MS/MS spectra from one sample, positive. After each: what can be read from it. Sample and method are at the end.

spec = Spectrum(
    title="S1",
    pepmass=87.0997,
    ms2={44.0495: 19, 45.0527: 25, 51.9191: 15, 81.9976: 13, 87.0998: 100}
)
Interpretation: The ion is C5H12N+. What was isolated is the M+1 isotope of that ion. RT = 14.3 min CE 50.

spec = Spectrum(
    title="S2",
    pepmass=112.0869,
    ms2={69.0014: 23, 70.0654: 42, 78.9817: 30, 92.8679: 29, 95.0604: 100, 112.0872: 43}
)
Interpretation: C5H10N3+; most likely C5H9N3 as [M+H]+. No structure assigned. RT = 14.3 min CE 50.
Annotated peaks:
  m/z 112.0872 precursor
  m/z 95.0604 C5H7N2+ (NH3 lost)
  m/z 70.0654 C4H8N+ (CH2N2 lost)

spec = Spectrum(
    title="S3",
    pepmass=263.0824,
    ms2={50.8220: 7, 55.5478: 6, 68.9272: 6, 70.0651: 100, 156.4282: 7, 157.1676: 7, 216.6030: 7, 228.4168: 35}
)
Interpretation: Ion formula probably C8H20KN2O3S+. Another ion of the same compound would help confirm this. The spectrum may be mixed. RT = 14.3 min CE 50.
Annotated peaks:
  m/z 70.0651 C4H8N+

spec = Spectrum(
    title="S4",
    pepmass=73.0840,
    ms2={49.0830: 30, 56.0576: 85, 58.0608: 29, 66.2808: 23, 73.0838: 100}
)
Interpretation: The ion is C4H10N+. What was isolated is the M+1 isotope of that ion. RT = 14.2 min CE 50.

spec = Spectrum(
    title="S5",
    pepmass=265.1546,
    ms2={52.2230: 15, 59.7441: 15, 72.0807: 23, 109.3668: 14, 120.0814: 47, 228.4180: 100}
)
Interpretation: Likely Phenylalanylvaline, CC(C)C(NC(=O)C(N)Cc1ccccc1)C(=O)O or a close isomer (C14H20N2O3, [M+H]+). Much of the strong signal is not assigned to this ion. RT = 14.3 min CE 50.

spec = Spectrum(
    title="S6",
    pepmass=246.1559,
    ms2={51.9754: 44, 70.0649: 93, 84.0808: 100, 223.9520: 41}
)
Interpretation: C9H20N5O3+; most likely C9H19N5O3 as [M+H]+. No structure assigned. A better scan would help confirm this. The spectrum may be mixed. RT = 14.0 min CE 50.
Annotated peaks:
  m/z 84.0808 C5H10N+
  m/z 70.0649 C4H8N+
Ranked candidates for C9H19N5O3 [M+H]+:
  Arginylalanine, CC(NC(=O)C(N)CCCNC(=N)N)C(=O)O 0.10
  other 0.90

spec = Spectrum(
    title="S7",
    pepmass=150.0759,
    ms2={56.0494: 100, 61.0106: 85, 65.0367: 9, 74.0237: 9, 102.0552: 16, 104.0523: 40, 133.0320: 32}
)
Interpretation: C5H12NO4+; most likely C5H11NO4 as [M+H]+. No structure assigned. Much of the strong signal is not assigned to this ion. The spectrum may be mixed. RT = 14.0 min CE 50.

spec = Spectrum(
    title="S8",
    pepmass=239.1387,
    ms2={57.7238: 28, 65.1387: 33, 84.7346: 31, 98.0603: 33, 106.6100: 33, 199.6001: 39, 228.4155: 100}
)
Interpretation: The ion is C12H19N2O3+. A better scan would help confirm this. Much of the strong signal is not assigned to this ion. RT = 14.3 min CE 50.

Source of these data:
Organism: Escherichia coli
Instrument: Thermo Orbitrap Exploris 240
Dose: 4x MIC
Strain: clinical isolate
Material: culture supernatant
Time: 4 h
Dataset: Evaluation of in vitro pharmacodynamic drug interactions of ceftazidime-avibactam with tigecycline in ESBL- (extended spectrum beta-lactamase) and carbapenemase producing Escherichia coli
